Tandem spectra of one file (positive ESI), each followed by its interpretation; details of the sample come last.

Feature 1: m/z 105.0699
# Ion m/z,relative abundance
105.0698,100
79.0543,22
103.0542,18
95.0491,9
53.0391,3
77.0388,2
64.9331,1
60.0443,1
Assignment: Composition C8H9+; not identified further. RT 0.7 min.

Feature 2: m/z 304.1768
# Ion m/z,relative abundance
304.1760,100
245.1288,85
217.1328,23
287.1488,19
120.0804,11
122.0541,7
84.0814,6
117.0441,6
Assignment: Likely N=C(N)NCCCC1NC(=O)C(Cc2ccccc2)NC1=O or a close isomer (C15H21N5O2, [M+H]+). RT 0.7 min.
Annotated peaks: m/z 84.0814 C5H10N+ | m/z 117.0441 C7H5N2+ | m/z 120.0804 C8H10N+ | m/z 217.1328 C13H17N2O+ loss of C2H5N3O | m/z 245.1288 C14H17N2O2+ loss of CH5N3 | m/z 304.1760 C15H22N5O2+ (precursor)
Ranked candidates for C15H21N5O2 [M+H]+: N=C(N)NCCCC1NC(=O)C(Cc2ccccc2)NC1=O 72% | none of these 28%

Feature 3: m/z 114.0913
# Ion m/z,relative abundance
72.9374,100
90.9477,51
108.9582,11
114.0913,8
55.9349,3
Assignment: Ion formula probably C6H12NO+. Much of the strong signal is not assigned to this ion. RT 0.7 min.

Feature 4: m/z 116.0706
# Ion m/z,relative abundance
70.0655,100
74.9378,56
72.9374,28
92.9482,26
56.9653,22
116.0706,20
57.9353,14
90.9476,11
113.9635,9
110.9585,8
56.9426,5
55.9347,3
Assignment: [M+H]+ of C5H9NO2, probably Proline, O=C(O)C1CCCN1. Much of the strong signal is not assigned to this ion. RT 0.7 min.

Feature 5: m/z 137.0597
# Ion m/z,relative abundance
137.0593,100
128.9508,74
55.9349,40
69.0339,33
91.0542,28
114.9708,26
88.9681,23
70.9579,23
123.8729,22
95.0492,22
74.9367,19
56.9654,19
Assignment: Likely formula C8H8O2 ([M+H]+, ion C8H9O2+). RT 0.8 min.

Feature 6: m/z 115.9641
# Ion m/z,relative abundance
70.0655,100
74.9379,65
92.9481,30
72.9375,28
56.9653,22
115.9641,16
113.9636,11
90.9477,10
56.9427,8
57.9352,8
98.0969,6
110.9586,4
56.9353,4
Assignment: Likely inorganic or metal-containing ion. This scan alone may not settle the call. RT 0.8 min.

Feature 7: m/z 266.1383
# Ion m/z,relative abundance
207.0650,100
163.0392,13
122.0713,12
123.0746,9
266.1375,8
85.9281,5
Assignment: Ion formula probably C14H20NO4+. This scan alone may not settle the call. RT 0.8 min.
Annotated peaks: m/z 163.0392 C9H7O3+ | m/z 207.0650 C11H11O4+ loss of C3H9N | m/z 266.1375 C14H20NO4+ (precursor)

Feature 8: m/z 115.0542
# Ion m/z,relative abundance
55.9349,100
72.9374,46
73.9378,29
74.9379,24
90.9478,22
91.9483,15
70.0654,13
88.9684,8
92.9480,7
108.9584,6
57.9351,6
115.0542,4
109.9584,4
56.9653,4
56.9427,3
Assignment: Likely inorganic or metal-containing ion. RT 0.8 min.

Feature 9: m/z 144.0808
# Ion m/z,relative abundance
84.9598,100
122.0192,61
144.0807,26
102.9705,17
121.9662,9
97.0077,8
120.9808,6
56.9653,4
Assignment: Ion formula probably C10H10N+. This scan alone may not settle the call. Much of the strong signal is not assigned to this ion. RT 0.8 min.

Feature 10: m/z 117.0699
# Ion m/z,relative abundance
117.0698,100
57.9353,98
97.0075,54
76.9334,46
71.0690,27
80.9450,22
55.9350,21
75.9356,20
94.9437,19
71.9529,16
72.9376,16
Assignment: Ion formula probably C9H9+. RT 0.8 min.

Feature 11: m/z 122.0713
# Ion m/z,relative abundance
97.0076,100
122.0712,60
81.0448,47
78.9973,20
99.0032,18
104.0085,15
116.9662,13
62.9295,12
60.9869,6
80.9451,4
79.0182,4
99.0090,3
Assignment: Composition C6H8N3+; not identified further. RT 0.9 min.

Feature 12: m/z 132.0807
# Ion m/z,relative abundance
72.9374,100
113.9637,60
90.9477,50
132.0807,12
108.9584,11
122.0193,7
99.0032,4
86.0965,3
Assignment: Ion formula probably C9H10N+. Much of the strong signal is not assigned to this ion. RT 0.9 min.

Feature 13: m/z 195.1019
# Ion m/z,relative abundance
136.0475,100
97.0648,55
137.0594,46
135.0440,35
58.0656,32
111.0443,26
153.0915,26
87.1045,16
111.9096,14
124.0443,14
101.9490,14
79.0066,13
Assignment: Ion formula probably C11H15O3+. RT 0.9 min.

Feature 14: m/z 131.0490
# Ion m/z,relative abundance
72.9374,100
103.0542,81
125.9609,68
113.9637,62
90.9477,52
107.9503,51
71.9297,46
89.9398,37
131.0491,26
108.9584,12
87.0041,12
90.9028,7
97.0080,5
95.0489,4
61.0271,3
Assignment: Tentatively Cinnamic acid, O=C(O)C=Cc1ccccc1 (C9H8O2, [M+H-H2O]+). Much of the strong signal is not assigned to this ion. RT 0.9 min.

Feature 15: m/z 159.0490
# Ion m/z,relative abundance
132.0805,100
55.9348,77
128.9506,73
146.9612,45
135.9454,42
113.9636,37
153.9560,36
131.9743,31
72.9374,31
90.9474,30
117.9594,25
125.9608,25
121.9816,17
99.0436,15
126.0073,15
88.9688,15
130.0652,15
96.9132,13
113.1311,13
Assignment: Low-mass fragments fit 99.0436 C5H7O2+. Formula: undetermined. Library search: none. RT 0.9 min.

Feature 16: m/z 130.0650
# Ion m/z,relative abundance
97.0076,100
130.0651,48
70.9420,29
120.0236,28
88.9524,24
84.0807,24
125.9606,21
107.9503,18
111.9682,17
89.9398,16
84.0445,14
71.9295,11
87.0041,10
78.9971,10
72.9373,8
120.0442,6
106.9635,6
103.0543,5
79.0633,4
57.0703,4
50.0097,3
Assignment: Ion formula probably C9H8N+. Much of the strong signal is not assigned to this ion. RT 1.0 min.

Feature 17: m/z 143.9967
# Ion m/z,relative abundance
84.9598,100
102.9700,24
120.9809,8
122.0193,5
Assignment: Likely inorganic or metal-containing ion. RT 1.0 min.

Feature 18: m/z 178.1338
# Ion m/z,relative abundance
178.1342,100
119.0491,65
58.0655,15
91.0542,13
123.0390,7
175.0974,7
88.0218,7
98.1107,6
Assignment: Ion formula probably C10H16N3+. This scan alone may not settle the call. RT 1.1 min.

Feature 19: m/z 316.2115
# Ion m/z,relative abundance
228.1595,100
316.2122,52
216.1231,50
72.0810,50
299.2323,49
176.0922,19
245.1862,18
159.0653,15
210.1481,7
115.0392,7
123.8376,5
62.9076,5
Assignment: Ion formula probably C16H30NO5+. RT 1.1 min.
Annotated peaks: m/z 72.0810 C4H10N+ | m/z 115.0392 C5H7O3+ | m/z 159.0653 C7H11O4+ | m/z 176.0922 C7H14NO4+ | m/z 210.1481 C12H20NO2+ | m/z 216.1231 C10H18NO4+ | m/z 228.1595 C12H22NO3+ loss of C4H8O2 | m/z 316.2122 C16H30NO5+ (precursor)
Ranked candidates for C16H29NO5 [M+H]+: COC(=O)CCC(=O)OCCN1C(C)(C)CC(O)CC1(C)C 6% | CC1(C)CC(O)CC(C)(C)N1CCOC(=O)CCCC(=O)O (in silico) 5% | none of these 89%

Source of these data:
Source given for the study: environmental samples
MS platform: Q Exactive
Method: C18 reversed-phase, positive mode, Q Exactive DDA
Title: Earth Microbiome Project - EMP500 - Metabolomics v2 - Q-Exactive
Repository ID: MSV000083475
